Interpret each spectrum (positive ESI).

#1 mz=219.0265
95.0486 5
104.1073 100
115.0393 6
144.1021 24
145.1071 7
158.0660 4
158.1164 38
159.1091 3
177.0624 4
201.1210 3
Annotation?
Low-mass fragments fit 115.0393 C5H7O3+. It comes off at 0.3 min.

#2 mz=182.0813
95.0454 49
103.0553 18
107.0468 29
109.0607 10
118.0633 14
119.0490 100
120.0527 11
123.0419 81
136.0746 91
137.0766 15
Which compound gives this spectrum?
The ion is C9H12NO3+. A better scan would help confirm this. It comes off at 0.4 min.

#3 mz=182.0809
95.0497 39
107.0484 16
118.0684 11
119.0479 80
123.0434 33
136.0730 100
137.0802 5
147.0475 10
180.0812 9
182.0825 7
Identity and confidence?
The ion is C9H12NO3+. Likely class: Carboxylic acids and derivatives. It comes off at 0.4 min.
Fragment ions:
95.0497 = C6H7O+ loss of C3H5NO2
107.0484 = C7H7O+ loss of C2H5NO2
119.0479 = C8H7O+ loss of CH5NO2
123.0434 = C7H7O2+ loss of C2H5NO
182.0825 = C9H12NO3+ precursor

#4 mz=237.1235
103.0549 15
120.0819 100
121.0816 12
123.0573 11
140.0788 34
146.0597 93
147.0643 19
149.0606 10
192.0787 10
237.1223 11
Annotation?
Ion formula probably C12H17N2O3+. A better scan would help confirm this. It comes off at 0.8 min.

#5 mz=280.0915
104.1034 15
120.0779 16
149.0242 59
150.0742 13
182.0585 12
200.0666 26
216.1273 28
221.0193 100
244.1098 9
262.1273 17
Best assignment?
The ion is C8H20NNaO6P+. A better scan would help confirm this. It comes off at 0.8 min.

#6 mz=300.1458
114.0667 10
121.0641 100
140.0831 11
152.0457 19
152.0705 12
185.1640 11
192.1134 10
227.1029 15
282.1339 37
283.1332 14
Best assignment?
Neutral losses: H2O to 282.1339. Low-mass fragments fit 152.0705 C8H10NO2+. It comes off at 1.0 min.

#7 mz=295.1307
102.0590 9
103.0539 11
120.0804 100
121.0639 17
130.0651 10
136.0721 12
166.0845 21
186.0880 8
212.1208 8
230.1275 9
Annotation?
Low-mass fragments fit 130.0651 C9H8N+, 120.0804 C8H10N+, 103.0539 C8H7+. Tentative formulas, best first: C11H23N2O5S+ 0.10. It comes off at 1.0 min.

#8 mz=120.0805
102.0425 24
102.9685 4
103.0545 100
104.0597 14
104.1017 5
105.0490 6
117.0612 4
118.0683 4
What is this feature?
Ion formula probably C8H10N+. May be an in-source fragment. It comes off at 1.4 min.
Fragment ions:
103.0545 = C8H7+ loss of NH3

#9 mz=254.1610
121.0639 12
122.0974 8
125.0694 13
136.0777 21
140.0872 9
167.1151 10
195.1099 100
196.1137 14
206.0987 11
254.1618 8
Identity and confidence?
Ion formula probably C11H20N5O2+. A better scan would help confirm this. It comes off at 1.6 min.
Fragment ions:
121.0639 = C8H9O+ loss of C3H11N5O
167.1151 = C7H13N5+•
195.1099 = C8H13N5O+•
254.1618 = C11H20N5O2+ precursor
Ranked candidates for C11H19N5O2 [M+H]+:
Verpacamide A, NC(N)=NCCCC1NC(=O)C2CCCN2C1=O 0.43
none of these 0.57

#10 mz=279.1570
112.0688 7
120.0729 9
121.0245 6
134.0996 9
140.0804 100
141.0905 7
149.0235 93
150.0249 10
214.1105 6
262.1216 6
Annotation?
Ion formula probably C16H23O4+. Much of the strong signal is not assigned to this ion. It comes off at 1.6 min.

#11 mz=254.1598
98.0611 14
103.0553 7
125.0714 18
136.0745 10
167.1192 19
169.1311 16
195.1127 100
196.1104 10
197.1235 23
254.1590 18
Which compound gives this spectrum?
Ion formula probably C10H24NO6+. The call may need more than this one scan. Much of the strong signal is not assigned to this ion. It comes off at 2.0 min.

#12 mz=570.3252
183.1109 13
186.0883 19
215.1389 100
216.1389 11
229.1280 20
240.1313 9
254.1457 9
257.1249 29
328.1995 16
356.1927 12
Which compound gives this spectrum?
C25H44N7O8+; most likely C25H43N7O8 as [M+H]+. No structure assigned. It comes off at 2.4 min.
Fragment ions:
215.1389 = C10H19N2O3+
229.1280 = C9H17N4O3+
254.1457 = C7H20N5O5+
328.1995 = C19H26N3O2+

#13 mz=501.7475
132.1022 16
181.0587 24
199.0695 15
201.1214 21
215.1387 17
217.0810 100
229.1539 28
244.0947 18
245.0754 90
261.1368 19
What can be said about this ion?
Low-mass fragments fit 132.1022 C6H14NO2+. It comes off at 2.5 min.

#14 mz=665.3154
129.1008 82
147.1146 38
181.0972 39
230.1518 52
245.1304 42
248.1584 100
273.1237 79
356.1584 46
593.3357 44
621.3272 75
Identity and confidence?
Neutral losses: CO2 to 621.3272. It comes off at 2.6 min.

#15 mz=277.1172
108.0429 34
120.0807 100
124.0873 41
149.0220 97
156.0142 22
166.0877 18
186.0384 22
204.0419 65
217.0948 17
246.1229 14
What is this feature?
Ion formula probably C14H17N2O4+. It comes off at 2.8 min.
Fragment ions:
108.0429 = C6H6NO+ loss of C8H11NO3
120.0807 = C8H10N+ loss of C6H7NO4
149.0220 = C8H5O3+ loss of C6H12N2O
204.0419 = C11H8O4+•
217.0948 = C12H13N2O2+ loss of C2H4O2

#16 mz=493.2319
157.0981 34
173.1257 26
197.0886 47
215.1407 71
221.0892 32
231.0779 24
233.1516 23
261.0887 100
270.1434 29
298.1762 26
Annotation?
No annotation. It comes off at 2.8 min.

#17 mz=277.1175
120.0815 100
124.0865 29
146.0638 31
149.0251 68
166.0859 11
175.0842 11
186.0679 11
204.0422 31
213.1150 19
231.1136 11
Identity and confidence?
Ion formula probably C14H17N2O4+. A better scan would help confirm this. It comes off at 2.8 min.

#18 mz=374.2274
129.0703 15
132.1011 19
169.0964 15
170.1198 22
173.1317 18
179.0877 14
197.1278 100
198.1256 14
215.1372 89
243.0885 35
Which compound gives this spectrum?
Ion formula probably C17H32N3O6+. It comes off at 2.9 min.
Fragment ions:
129.0703 = C10H9+
132.1011 = C6H14NO2+
169.0964 = C8H13N2O2+
173.1317 = C13H17+
197.1278 = C10H17N2O2+ loss of C7H15NO4
198.1256 = C14H16N+ loss of C3H16N2O6
215.1372 = C10H19N2O3+ loss of C7H13NO3
Ranked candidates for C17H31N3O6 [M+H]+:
CC(C)CC(NC(=O)C(CC(C)C)NC(=O)CCC(N)C(=O)O)C(=O)O 0.05
Glu-Ile-Leu, CCC(C)C(NC(=O)C(N)CCC(=O)O)C(=O)NC(CC(C)C)C(=O)O 0.05
none of these 0.90

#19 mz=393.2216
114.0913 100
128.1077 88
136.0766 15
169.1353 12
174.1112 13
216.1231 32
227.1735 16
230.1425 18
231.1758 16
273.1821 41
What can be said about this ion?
Low-mass fragments fit 114.0913 C6H12NO+. It comes off at 3.0 min.

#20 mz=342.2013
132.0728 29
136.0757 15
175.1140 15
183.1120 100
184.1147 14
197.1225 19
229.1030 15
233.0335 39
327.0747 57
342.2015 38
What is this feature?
Ion formula probably C16H28N3O5+. Another ion of the same compound would help confirm this. It comes off at 3.1 min.

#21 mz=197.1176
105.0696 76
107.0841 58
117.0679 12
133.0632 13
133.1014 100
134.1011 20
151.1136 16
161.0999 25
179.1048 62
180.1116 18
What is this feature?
Likely Loliolide, CC1(C)CC(O)CC2(C)OC(=O)C=C12 (C11H16O3, [M+H]+). It comes off at 3.2 min.
Fragment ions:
105.0696 = C8H9+ loss of C3H8O3
107.0841 = C8H11+ loss of C3H6O3
133.0632 = C9H9O+ loss of C2H8O2
133.1014 = C10H13+ loss of CH2O2 + H2O
179.1048 = C11H15O2+ loss of H2O
Ranked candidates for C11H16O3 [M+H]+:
Loliolide, CC1(C)CC(O)CC2(C)OC(=O)C=C12 0.82
none of these 0.18

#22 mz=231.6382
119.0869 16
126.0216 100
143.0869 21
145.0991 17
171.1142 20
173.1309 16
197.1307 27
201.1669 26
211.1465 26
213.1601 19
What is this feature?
No confident match or formula. It comes off at 3.8 min.

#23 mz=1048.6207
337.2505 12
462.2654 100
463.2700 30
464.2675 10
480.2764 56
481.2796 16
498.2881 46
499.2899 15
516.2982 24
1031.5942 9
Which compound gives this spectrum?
Tentatively Taurocholic acid, CC(CCC(=O)NCCS(=O)(=O)O)C1CCC2C3C(O)CC4CC(O)CCC4(C)C3CC(O)C12C or a related isomer (C26H45NO7S, [2M+NH4]+). Another ion of the same compound would help confirm this. It comes off at 3.9 min.

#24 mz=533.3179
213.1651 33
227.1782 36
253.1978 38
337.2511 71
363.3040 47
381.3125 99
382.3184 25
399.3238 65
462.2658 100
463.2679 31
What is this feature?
Unassigned. It comes off at 4.5 min.

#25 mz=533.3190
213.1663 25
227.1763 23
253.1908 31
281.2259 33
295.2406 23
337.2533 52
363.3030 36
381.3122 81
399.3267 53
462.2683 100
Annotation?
Unknown. It comes off at 4.5 min.

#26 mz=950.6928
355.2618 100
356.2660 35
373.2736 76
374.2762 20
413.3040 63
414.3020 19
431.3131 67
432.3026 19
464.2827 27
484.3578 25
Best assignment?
C54H96NO12+; most likely C27H46O6 as [2M+NH4]+. No structure assigned. Another ion of the same compound would help confirm this. It comes off at 5.1 min.
Fragment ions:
355.2618 = C24H35O2+
373.2736 = C24H37O3+
413.3040 = C27H41O3+
431.3131 = C27H43O4+
432.3026 = C30H40O2+•
464.2827 = C22H42NO9+

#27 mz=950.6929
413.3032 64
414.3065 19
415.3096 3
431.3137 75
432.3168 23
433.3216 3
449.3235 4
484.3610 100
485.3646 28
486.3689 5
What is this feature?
Likely CC(CCCC(CO)C(=O)O)C1CCC2C3C(O)CC4CC(O)CCC4(C)C3CC(O)C12C or a close isomer (C27H46O6, [2M+NH4]+). Another ion of the same compound would help confirm this. It comes off at 5.2 min.
Fragment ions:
413.3032 = C27H41O3+
431.3137 = C27H43O4+
449.3235 = C27H45O5+
484.3610 = C27H50NO6+

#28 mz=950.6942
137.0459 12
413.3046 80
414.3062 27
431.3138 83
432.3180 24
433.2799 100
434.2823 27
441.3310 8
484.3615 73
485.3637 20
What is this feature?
Tentatively CC(CCCC(CO)C(=O)O)C1CCC2C3C(O)CC4CC(O)CCC4(C)C3CC(O)C12C or a related isomer (C27H46O6, [2M+NH4]+). Another ion of the same compound would help confirm this. It comes off at 5.2 min.
Fragment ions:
137.0459 = C7H7NO2+•
413.3046 = C27H41O3+
431.3138 = C27H43O4+
484.3615 = C27H50NO6+

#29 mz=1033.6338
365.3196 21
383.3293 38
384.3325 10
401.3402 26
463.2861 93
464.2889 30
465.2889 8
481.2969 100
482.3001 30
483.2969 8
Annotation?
Ion formula probably C54H97O14S2+. Likely class: Steroids and steroid derivatives. It comes off at 5.3 min.
Fragment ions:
383.3293 = C27H43O+

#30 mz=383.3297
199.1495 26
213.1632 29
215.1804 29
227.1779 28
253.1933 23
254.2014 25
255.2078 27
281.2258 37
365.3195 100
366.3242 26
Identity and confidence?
C27H43O+; most likely C27H46O3 as [M+H-2H2O]+. No structure assigned. It comes off at 5.4 min.
Fragment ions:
213.1632 = C16H21+ loss of C11H22O
227.1779 = C17H23+ loss of C10H20O
253.1933 = C19H25+ loss of C8H18O
254.2014 = C19H26+•
255.2078 = C19H27+ loss of C8H16O
281.2258 = C21H29+ loss of C6H14O
365.3195 = C27H41+ loss of H2O
Ranked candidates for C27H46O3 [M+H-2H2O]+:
CC(C)=CCCC(C)C1CCC2C3C(O)CC4CC(O)CCC4(C)C3CC(O)C12C 0.11
none of these 0.89

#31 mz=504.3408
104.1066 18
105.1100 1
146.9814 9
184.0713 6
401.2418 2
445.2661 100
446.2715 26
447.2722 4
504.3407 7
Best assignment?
A weak lead: LPC O-16:0, C24H52NO6P, [M+Na]+. It comes off at 6.0 min.
Fragment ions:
104.1066 = C5H14NO+
146.9814 = C2H5NaO4P+
445.2661 = C21H43NaO6P+ loss of C3H9N
504.3407 = C24H52NNaO6P+ precursor

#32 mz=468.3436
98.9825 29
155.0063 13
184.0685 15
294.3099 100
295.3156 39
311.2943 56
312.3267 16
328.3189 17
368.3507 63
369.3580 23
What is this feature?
Ion formula probably C23H51NO6P+. It comes off at 6.7 min.

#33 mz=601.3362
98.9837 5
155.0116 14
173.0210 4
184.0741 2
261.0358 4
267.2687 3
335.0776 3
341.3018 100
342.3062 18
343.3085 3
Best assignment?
Likely the lipid LPI 18:0 (C27H53O12P, [M+H]+). It comes off at 6.7 min.
Fragment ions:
98.9837 = H4O4P+
173.0210 = C3H10O6P+
261.0358 = C6H14O9P+
341.3018 = C21H41O3+

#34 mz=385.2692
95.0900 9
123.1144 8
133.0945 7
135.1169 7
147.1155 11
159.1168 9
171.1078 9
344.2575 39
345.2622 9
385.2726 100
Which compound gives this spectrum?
Low-mass fragments fit 159.1168 C12H15+, 147.1155 C11H15+, 135.1169 C10H15+. It comes off at 7.4 min.

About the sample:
Source given for the study: animalia
MS platform: maXis
Preparation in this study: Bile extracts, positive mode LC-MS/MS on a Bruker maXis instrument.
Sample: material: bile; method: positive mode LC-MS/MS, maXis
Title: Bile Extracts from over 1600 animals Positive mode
